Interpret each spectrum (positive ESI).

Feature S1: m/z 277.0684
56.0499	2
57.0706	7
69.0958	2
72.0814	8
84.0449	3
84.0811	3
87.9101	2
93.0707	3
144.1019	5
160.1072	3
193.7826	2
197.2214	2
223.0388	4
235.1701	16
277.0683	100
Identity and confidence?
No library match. No confident formula. Fragments with one fitting formula: 144.1019 C7H14NO2+, 93.0707 C7H9+, 84.0811 C5H10N+, 84.0449 C4H6NO+, 72.0814 C4H10N+, 57.0706 C4H9+, 56.0499 C3H6N+. Commonly read as 84.0811 (lysine or pipecolate immonium), 84.0449 (glutamate or glutamine fragment), though other structures fit. Observed at 1.3 min.

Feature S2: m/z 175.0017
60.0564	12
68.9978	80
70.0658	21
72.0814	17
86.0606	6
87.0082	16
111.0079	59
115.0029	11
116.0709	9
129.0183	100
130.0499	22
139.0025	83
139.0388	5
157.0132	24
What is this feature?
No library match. No confident formula. Fragments with one fitting formula: 111.0079 C5H3O3+, 87.0082 C3H3O3+. Observed at 1.3 min.

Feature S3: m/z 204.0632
60.0452	27	C2H6NO+
60.0816	15
85.0290	100	C4H5O2+
144.1018	4
145.0497	13	C7H8NNaO+•
204.0614	17	C9H11NNaO3+ precursor
What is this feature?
Likely Tyrosine, NC(Cc1ccc(O)cc1)C(=O)O (C9H11NO3, [M+Na]+). Class: Carboxylic acids and derivatives. This ion alone may not settle the call. Observed at 1.5 min.

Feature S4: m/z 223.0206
74.0066	19	C2H4NS+
76.0222	5	C2H6NS+
91.0547	5
105.0010	4	C3H5O2S+
119.0495	8
122.0272	100	C3H8NO2S+
123.0443	11
136.0757	34
147.0440	5
165.0547	25
177.9991	7	C5H8NO2S2+ (CH3NO lost)
182.0811	16
195.0257	16	C5H11N2O2S2+ (CO lost)
223.0202	6	C6H11N2O3S2+ precursor
Best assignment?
Composition C6H11N2O3S2+; not identified further. Class: Carboxylic acids and derivatives. Observed at 1.5 min.
Ranked candidates: Cystine, NC(CSSCC(N)C(=O)O)C(=O)O as [M+H-H2O]+ (30%); 7-amino-6-oxo-1,2,5-dithiazocane-4-carboxylic acid, NC1CSSCC(C(=O)O)NC1=O as [M+H]+ (14%); 3,8-diamino-1,5,6-oxadithionane-2,9-dione, NC1CSSCC(N)C(=O)OC1=O as [M+H]+ (4%); other (52%)

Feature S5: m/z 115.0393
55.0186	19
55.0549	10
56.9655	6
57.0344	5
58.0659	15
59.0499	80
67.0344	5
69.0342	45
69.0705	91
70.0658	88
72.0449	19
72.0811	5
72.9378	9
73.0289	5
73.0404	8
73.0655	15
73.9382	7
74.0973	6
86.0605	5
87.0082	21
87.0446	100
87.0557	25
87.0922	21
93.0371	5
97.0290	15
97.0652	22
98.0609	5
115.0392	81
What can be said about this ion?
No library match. No confident formula. Neutral losses: CO to 87.0446, C2H4 to 87.0082, CH2O2 to 69.0342, C2H4O2 to 55.0186. Fragments with one fitting formula: 97.0290 C5H5O2+, 87.0446 C4H7O2+, 87.0082 C3H3O3+, 73.0404 C2H5N2O+, 73.0289 C3H5O2+, 69.0342 C4H5O+, 55.0549 C4H7+, 55.0186 C3H3O+. Observed at 2.2 min.

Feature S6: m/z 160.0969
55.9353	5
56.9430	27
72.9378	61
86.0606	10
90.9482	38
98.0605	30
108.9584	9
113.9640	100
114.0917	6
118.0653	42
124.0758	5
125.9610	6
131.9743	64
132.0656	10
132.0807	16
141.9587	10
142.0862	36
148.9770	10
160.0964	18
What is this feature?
Ion formula probably C7H14NO3+. Much of the strong signal is not assigned to this ion. Observed at 2.8 min.

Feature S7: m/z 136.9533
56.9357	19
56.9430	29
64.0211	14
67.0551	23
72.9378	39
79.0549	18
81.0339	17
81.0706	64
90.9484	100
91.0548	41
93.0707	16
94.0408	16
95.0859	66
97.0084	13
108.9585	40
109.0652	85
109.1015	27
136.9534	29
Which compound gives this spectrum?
Likely iron adduct ion: FeCH5O4+. Observed at 2.9 min.

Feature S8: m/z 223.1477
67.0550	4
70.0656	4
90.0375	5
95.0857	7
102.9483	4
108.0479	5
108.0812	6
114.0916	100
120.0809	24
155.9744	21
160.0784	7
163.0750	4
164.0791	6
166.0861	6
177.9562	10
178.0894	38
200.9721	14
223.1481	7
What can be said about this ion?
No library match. No confident formula. Neutral losses: C2H7N to 178.0894. Fragments with one fitting formula: 95.0857 C7H11+. Observed at 4.8 min.

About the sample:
Organism: Homo sapiens
Study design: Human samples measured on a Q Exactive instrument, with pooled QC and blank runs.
This injection: method: Q Exactive
Dataset: data grenoble-08-06-2020-blabla
